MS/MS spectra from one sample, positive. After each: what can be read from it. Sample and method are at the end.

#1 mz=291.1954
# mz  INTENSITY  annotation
109.065  89  C7H9O+ (loss of C11H18O2)
119.086  103  C9H11+ (loss of C9H16O3)
131.085  122  C10H11+ (loss of C8H16O3)
133.101  142  C10H13+ (loss of C8H14O3)
145.101  128  C11H13+ (loss of C7H14O3)
149.096  192  C10H13O+ (loss of C8H14O2)
157.101  118  C12H13+ (loss of C6H14O3)
161.096  140  C11H13O+ (loss of C7H14O2)
163.112  131  C11H15O+ (loss of C7H12O2)
217.159  125  C15H21O+ (loss of C3H6O2)
245.190  127  C17H25O+ (loss of CH2O2)
255.174  116  C18H23O+ (loss of 2 H2O)
273.185  757  C18H25O2+ (loss of H2O)
291.195  999  C18H27O3+ precursor
-> Composition C18H27O3+; not identified further. This scan alone may not settle the call. Estimated probability 0.98. Eluted at 16.6 min.

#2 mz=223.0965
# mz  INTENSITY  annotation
85.029  65  C4H5O2+ (loss of C8H10O2)
91.057  59
107.086  36
109.101  38
139.112  60  C9H15O+ (loss of C3O3)
149.023  999  C8H5O3+ (loss of C4H10O)
149.096  32
153.055  55  C8H9O3+ (loss of C4H6O)
163.112  60
176.986  31
177.055  349  C10H9O3+ (loss of C2H6O)
205.122  57
207.032  252
209.012  34
-> [M+H]+ of C12H14O4, probably Diethyl phthalate, CCOC(=O)c1ccccc1C(=O)OCC. Estimated probability 0.77. Eluted at 16.9 min.
Possible structures for C12H14O4 [M+H]+ (probability): 0.77 Diethyl phthalate, CCOC(=O)c1ccccc1C(=O)OCC | 0.23 none of these

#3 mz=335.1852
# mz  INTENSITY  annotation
95.086  110  C7H11+
121.101  113
137.060  118  C8H9O2+ (loss of C11H18O3)
145.101  90  C11H13+ (loss of C8H14O5)
201.112  105  C10H17O4+ (loss of C9H10O)
219.169  163
224.064  80
226.043  116
257.154  176  C17H21O2+ (loss of C2H6O3)
275.163  101
285.148  203  C18H21O3+ (loss of CH6O2)
300.062  287
303.159  999  C18H23O4+ (loss of CH4O)
335.183  402  C19H27O5+ precursor
-> Likely formula C19H26O5 ([M+H]+, ion C19H27O5+). Estimated probability 0.72. Eluted at 16.9 min.

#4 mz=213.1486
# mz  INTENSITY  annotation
69.070  319  C5H9+ (loss of C7H12O3)
81.070  447  C6H9+ (loss of C6H12O3)
83.086  355  C6H11+ (loss of C6H10O3)
93.070  349  C7H9+ (loss of C5H12O3)
94.065  999
95.086  298  C7H11+ (loss of C5H10O3)
107.086  425  C8H11+ (loss of C4H10O3)
109.101  294  C8H13+ (loss of C4H8O3)
121.101  406
135.117  436  C10H15+ (loss of C2H6O3)
149.133  724  C11H17+ (loss of CH2O2 + H2O)
177.128  282  C12H17O+ (loss of 2 H2O)
195.138  767  C12H19O2+ (loss of H2O)
213.148  353  C12H21O3+ precursor
-> Composition C12H21O3+; not identified further. Estimated probability 1.00. Eluted at 17.0 min.
Possible structures for C12H22O4 [M+H-H2O]+ (probability): 0.13 Dodecanedioic acid, O=C(O)CCCCCCCCCCC(=O)O | 0.87 none of these

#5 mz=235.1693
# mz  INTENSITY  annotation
57.070  41  C4H9+ (loss of C11H14O2)
93.057  54
94.061  41
95.086  44  C7H11+ (loss of C8H12O2)
101.060  74  C5H9O2+ (loss of C10H14)
123.044  29  C7H7O2+ (loss of C8H16)
133.101  75  C10H13+ (loss of C5H10O2)
175.112  31  C12H15O+ (loss of C3H8O)
179.107  148  C11H15O2+ (loss of C4H8)
189.128  52  C13H17O+ (loss of C2H6O)
217.122  40
217.159  29  C15H21O+ (loss of H2O)
217.195  73
235.169  999  C15H23O2+ precursor
-> Likely formula C15H22O2 ([M+H]+, ion C15H23O2+). Estimated probability 0.87. Eluted at 17.1 min.
Possible structures for C15H22O2 [M+H]+ (probability): 0.12 3,5-Ditert-butyl-4-hydroxybenzaldehyde, CC(C)(C)c1cc(C=O)cc(C(C)(C)C)c1O | 0.04 3,5-Di-tert-butylsalicylaldehyde, CC(C)(C)c1cc(C=O)c(O)c(C(C)(C)C)c1 | 0.84 none of these

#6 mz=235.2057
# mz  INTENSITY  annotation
57.070  159  C4H9+ (loss of C12H18O)
81.070  261  C6H9+ (loss of C10H18O)
93.070  150  C7H9+ (loss of C9H18O)
95.085  335  C7H11+ (loss of C9H16O)
101.060  332
109.101  200  C8H13+ (loss of C8H14O)
119.086  184  C9H11+ (loss of C7H16O)
121.101  197
133.101  158  C10H13+ (loss of C6H14O)
147.117  152  C11H15+ (loss of C5H12O)
179.070  214
179.107  585
217.195  565  C16H25+ (loss of H2O)
235.206  999  C16H27O+ precursor
-> Composition C16H27O+; not identified further. Estimated probability 0.99. Eluted at 17.2 min.

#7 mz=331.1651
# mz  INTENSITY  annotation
93.070  62  C7H9+
98.984  285
108.045  118  C6H6NO+
109.102  52  C8H13+
111.117  70  C8H15+
145.102  51  C11H13+ (loss of C7H10N2O4)
165.128  64  C11H17O+ (loss of C7H6N2O3)
176.989  86
218.906  106
271.145  394  C16H19N2O2+ (loss of C2H4O2)
277.217  71
299.140  461  C17H19N2O3+ (loss of CH4O)
303.170  109  C17H23N2O3+ (loss of CO)
331.167  999  C18H23N2O4+ precursor
-> Likely formula C18H22N2O4 ([M+H]+, ion C18H23N2O4+). This scan alone may not settle the call. Estimated probability 0.76. Eluted at 17.2 min.
Possible structures for C18H22N2O4 [M+H]+ (probability): 0.30 CCC1=C(C)C(=O)NC1=Cc1[nH]c(C=O)c(CCC(=O)OC)c1C | 0.04 CCC1=C(C)C(=Cc2[nH]c(C=O)c(CCC(=O)OC)c2C)NC1=O | 0.66 none of these

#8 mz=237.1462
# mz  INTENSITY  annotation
81.070  138  C6H9+ (loss of C6H13NaO3)
109.101  197  C8H13+ (loss of C4H9NaO3)
121.101  145
123.080  140  C8H11O+ (loss of C4H11NaO2)
135.117  129  C10H15+ (loss of C2H7NaO3)
151.112  113  C10H15O+ (loss of C2H7NaO2)
159.117  107  C12H15+ (loss of H7NaO3)
160.069  135
177.091  136
179.107  152
219.100  185
219.138  125
219.258  175
237.148  999  C12H22NaO3+ precursor
-> Likely formula C12H22O3 ([M+Na]+, ion C12H22NaO3+). This ion alone may not settle the call. Estimated probability 0.90. Eluted at 17.5 min.

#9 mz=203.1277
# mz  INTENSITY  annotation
55.055  116  C4H7+ (loss of C6H12O4)
69.070  125  C5H9+ (loss of C5H10O4)
83.086  687  C6H11+ (loss of C4H8O4)
97.101  384  C7H13+ (loss of C3H6O4)
107.085  199  C8H11+ (loss of C2H8O4)
111.081  536  C7H11O+ (loss of C3H8O3)
125.096  716  C8H13O+ (loss of C2H6O3)
139.075  263  C8H11O2+ (loss of C2H8O2)
143.107  155  C8H15O2+ (loss of C2H4O2)
157.086  332  C8H13O3+ (loss of C2H6O)
157.101  117
161.096  641
189.112  999  C9H17O4+ (loss of CH2)
203.128  342  C10H19O4+ precursor
-> [M+H]+ of C10H18O4; probably Sebacic acid, O=C(O)CCCCCCCCC(=O)O or a near isomer. Estimated probability 0.70. Eluted at 17.7 min.
Possible structures for C10H18O4 [M+H]+ (probability): 0.18 Sebacic acid, O=C(O)CCCCCCCCC(=O)O | 0.05 COC(=O)CCCCCCCC(=O)O | 0.77 none of these

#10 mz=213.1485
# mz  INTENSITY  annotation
57.070  222  C4H9+ (loss of C8H12O3)
67.054  197  C5H7+ (loss of C7H14O3)
69.070  251  C5H9+ (loss of C7H12O3)
81.070  260  C6H9+ (loss of C6H12O3)
83.086  213  C6H11+ (loss of C6H10O3)
85.065  538  C5H9O+ (loss of C7H12O2)
93.070  325  C7H9+ (loss of C5H12O3)
107.086  423  C8H11+ (loss of C4H10O3)
109.101  656  C8H13+ (loss of C4H8O3)
121.101  254
135.117  260  C10H15+ (loss of C2H6O3)
149.133  469  C11H17+ (loss of CH2O2 + H2O)
195.138  999  C12H19O2+ (loss of H2O)
213.147  255  C12H21O3+ precursor
-> Composition C12H21O3+; not identified further. This scan alone may not settle the call. Estimated probability 0.98. Eluted at 17.7 min.

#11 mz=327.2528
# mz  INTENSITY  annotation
81.070  363  C6H9+
85.065  328  C5H9O+
95.049  260  C6H7O+
95.086  359  C7H11+
98.984  999
109.101  287  C8H13+
113.096  279  C7H13O+
135.117  251  C10H15+ (loss of C9H20O4)
174.992  329
217.195  288  C16H25+ (loss of C3H10O4)
271.227  463  C16H31O3+ (loss of C3H4O)
277.217  374  C18H29O2+ (loss of CH6O2)
291.195  254
327.253  886  C19H35O4+ precursor
-> Likely formula C19H34O4 ([M+H]+, ion C19H35O4+). Estimated probability 0.82. Eluted at 17.9 min.

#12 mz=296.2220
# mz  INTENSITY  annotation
72.081  152  C4H10N+
95.086  46  C7H11+
109.101  47  C8H13+ (loss of C9H17NO3)
138.128  357  C9H16N+ (loss of C8H14O3)
140.107  51  C8H14NO+ (loss of C9H16O2)
158.118  46  C8H16NO2+ (loss of C9H14O)
165.128  44  C11H17O+ (loss of C6H13NO2)
196.206  63  C13H26N+ (loss of C4H4O3)
210.222  126  C14H28N+ (loss of C3H2O3)
217.010  105
261.150  49
278.220  144
279.159  72
296.221  999  C17H30NO3+ precursor
-> Best ion formula, uncertain: C17H30NO3+. Estimated probability 0.65. Eluted at 17.9 min.

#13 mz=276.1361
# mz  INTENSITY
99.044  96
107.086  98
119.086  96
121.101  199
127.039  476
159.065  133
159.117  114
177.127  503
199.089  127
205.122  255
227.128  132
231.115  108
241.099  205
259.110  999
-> Losses from the precursor: NH3 to 259.110, H2O + NH3 to 241.099, CH3NO to 231.115. Tentative formulas, best first: C12H23NO4P+ (93% of fragment height). Assuming C12H23NO4P+: main product ions: 259.110 C12H20O4P+, 241.099 C12H18O3P+, 231.115 C11H20O3P+, 177.127 C12H17O+, 119.086 C9H11+, 107.086 C8H11+. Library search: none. Eluted at 17.9 min.

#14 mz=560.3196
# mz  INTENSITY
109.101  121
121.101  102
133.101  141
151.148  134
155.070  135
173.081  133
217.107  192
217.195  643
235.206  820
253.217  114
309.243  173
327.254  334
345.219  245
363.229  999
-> By mass alone: 173.081 C8H13O4+, 155.070 C8H11O3+, 151.148 C11H19+, 133.101 C10H13+, 109.101 C8H13+. Formula: undetermined. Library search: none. Eluted at 18.1 min.

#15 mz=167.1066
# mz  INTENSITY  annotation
79.054  87  C6H7+ (loss of C4H8O2)
93.070  123  C7H9+ (loss of C3H6O2)
97.028  91  C5H5O2+ (loss of C5H10)
107.086  281  C8H11+ (loss of C2H4O2)
109.065  104  C7H9O+ (loss of C3H6O)
111.021  94
111.044  171  C6H7O2+ (loss of C4H8)
121.101  275
125.096  88  C8H13O+ (loss of C2H2O)
139.075  113  C8H11O2+ (loss of C2H4)
139.112  72  C9H15O+ (loss of CO)
149.096  185  C10H13O+ (loss of H2O)
149.133  156
167.107  999  C10H15O2+ precursor
-> Composition C10H15O2+; not identified further. This scan alone may not settle the call. Estimated probability 0.98. Eluted at 18.2 min.

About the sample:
Source given for the study: environmental samples
Material: algae extract
Method: laboratory 24
Extract: PPL solid-phase extraction
Dataset: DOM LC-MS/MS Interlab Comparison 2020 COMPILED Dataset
